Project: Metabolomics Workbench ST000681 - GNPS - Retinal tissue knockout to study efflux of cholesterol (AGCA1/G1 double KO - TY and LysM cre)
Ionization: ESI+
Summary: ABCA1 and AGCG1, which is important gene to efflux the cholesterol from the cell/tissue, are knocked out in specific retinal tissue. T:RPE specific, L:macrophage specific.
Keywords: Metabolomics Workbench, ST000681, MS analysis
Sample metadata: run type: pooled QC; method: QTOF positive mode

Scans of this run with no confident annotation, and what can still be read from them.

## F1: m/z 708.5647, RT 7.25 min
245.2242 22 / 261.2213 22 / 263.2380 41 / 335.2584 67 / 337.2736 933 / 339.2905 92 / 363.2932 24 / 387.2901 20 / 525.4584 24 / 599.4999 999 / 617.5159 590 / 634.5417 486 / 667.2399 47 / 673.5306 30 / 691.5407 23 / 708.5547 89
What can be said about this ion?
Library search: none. Ranked ion formulas (unconfirmed): C44H74N3O4+ (88% of fragment height).

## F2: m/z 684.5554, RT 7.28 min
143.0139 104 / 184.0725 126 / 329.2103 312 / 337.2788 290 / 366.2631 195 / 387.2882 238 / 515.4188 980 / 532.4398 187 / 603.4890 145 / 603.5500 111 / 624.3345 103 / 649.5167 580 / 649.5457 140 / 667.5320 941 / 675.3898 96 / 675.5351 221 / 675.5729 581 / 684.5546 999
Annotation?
Ion formula probably C43H74NO5+. Confidence 0.56.
Peak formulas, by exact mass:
- 184.0725 C9H12O4+•
- 329.2103 C21H29O3+
- 366.2631 C21H36NO4+
- 387.2882 C25H39O3+
- 603.4890 C37H65NO5+•
- 649.5167 C43H69O4+ (H2O + NH3 lost)
- 649.5457 C43H71NO3+•
- 667.5320 C43H71O5+ (NH3 lost)
- 684.5546 precursor

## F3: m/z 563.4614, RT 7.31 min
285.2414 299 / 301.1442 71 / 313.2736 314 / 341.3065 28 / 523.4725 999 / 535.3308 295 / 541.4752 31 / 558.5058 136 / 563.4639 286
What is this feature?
Ion formula probably C33H64NaO5+.
Peak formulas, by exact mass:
- 285.2414 C17H33O3+
- 313.2736 C19H37O3+
- 563.4639 precursor

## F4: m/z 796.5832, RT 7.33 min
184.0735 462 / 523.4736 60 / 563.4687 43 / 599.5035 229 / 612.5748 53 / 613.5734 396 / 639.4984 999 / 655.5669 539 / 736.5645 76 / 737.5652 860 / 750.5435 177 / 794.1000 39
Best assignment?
Ion formula probably C45H83NO8P+. Likely class: Glycerophospholipids. Confidence 0.87.
Peak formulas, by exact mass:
- 184.0735 C5H15NO4P+
- 563.4687 C35H63O5+
- 599.5035 C39H67O4+
- 613.5734 C38H77O5+
- 655.5669 C43H75O4+
- 736.5645 C43H79NO6P+ (C2H4O2 lost)
- 737.5652 C43H80NO6P+•
- 750.5435 C43H77NO7P+ (C2H6O lost)

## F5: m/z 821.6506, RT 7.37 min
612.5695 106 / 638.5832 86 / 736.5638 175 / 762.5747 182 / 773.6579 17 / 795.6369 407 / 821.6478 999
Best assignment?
Ion formula probably C46H91N2NaO6P+. A better scan would help confirm this. Confidence 0.90.
Peak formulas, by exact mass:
- 736.5638 C41H80NNaO6P+ (C5H11N lost)
- 762.5747 C43H82NNaO6P+ (C3H9N lost)
- 821.6478 precursor

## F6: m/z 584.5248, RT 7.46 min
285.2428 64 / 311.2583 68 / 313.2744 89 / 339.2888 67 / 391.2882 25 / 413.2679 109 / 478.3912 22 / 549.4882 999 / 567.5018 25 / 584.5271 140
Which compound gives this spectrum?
Ion C35H70NO5+, likely [M+NH4]+ of C35H66O5; structure open. Likely class: Glycerolipids. A better scan would help confirm this. Confidence 0.91.
Peak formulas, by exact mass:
- 285.2428 C17H33O3+
- 311.2583 C19H35O3+
- 313.2744 C19H37O3+
- 339.2888 C21H39O3+
- 549.4882 C35H65O4+ (H2O + NH3 lost)
- 584.5271 precursor

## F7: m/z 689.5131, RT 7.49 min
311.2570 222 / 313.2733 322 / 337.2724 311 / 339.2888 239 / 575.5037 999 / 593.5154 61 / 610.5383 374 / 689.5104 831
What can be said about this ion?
[M+H]+ of C38H73O8P; a weak lead is CCCCCCC=CCCCCCCCC(=O)OC(COC(=O)CCCCCCCCCCCCCCC)COP(=O)(O)OCCC or something close to it. Confidence 0.51.
Chance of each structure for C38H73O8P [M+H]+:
- CCCCCCC=CCCCCCCCC(=O)OC(COC(=O)CCCCCCCCCCCCCCC)COP(=O)(O)OCCC 0.28
- CCCCCCCC=CCCCCCCCC(=O)OC(COC(=O)CCCCCCCCCCCCCCC)COP(=O)(O)OCC 0.11
- CCCCCCC=CCCCCCCCCCC(=O)OC(COC(=O)CCCCCCCCCCCCCCC)COP(=O)(O)OC 0.08
- something else 0.53
Peak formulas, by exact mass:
- 311.2570 C19H35O3+
- 313.2733 C19H37O3+
- 337.2724 C21H37O3+
- 339.2888 C21H39O3+
- 575.5037 C37H67O4+
- 593.5154 C37H69O5+ (CH5O3P lost)
- 689.5104 precursor

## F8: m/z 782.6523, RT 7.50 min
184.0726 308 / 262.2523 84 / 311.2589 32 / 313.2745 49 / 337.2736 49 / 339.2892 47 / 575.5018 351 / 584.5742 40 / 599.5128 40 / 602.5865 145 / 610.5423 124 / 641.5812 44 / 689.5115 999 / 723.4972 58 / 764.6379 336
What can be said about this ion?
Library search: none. No formula scored well. Neutral losses: H2O to 764.6379, C6H12O6 to 602.5865.

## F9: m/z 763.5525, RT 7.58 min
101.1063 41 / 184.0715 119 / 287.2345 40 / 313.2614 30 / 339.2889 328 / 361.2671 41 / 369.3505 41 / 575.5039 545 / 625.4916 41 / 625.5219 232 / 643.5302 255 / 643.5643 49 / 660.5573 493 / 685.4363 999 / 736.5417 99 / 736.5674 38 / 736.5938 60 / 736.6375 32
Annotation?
Ion formula probably C41H80O10P+.

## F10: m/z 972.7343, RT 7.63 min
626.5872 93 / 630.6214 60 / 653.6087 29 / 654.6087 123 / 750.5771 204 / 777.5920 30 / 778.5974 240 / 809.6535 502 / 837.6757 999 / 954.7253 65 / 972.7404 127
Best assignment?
Likely the lipid Hex2Cer 42:2;O2 (C54H101NO13, [M+H]+). Confidence 0.71.
Peak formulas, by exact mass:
- 626.5872 C42H76NO2+
- 630.6214 C42H80NO2+
- 778.5974 C42H84NO11+
- 809.6535 C48H89O9+
- 837.6757 C50H93O9+
- 954.7253 C54H100NO12+ (H2O lost)
- 972.7404 precursor

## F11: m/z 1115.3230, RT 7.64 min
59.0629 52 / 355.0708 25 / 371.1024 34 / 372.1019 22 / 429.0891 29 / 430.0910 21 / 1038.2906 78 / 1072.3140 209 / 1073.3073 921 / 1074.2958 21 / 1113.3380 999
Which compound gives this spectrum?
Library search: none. No formula scored well. Neutral losses: C2H2O to 1073.3073, HNCO to 1072.3140.

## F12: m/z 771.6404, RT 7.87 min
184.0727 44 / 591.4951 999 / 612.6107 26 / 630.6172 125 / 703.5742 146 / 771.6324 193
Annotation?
Ion formula probably C44H88N2O6P+.

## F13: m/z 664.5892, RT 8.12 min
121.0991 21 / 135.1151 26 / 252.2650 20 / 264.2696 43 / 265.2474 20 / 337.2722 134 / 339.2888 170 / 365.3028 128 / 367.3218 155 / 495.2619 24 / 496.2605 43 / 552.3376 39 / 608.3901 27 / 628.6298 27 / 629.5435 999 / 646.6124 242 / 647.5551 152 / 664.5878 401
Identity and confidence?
Ion formula C41H78NO5+; adduct and structure open. A better scan would help confirm this.

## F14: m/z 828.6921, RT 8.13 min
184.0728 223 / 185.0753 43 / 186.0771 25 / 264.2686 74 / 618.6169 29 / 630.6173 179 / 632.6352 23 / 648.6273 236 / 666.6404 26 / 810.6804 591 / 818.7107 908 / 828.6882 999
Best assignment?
Ion formula probably C48H94NO9+. Confidence 0.83.
Peak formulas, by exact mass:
- 184.0728 C9H12O4+•
- 264.2686 C18H34N+
- 630.6173 C42H80NO2+
- 648.6273 C42H82NO3+
- 810.6804 C48H92NO8+ (H2O lost)
- 828.6882 precursor

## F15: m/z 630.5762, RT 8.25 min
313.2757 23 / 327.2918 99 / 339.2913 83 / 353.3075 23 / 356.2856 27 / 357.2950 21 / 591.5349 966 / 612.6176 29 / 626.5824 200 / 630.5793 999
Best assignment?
Ion formula probably C39H77NNaO3+. This ion alone may not settle the call.
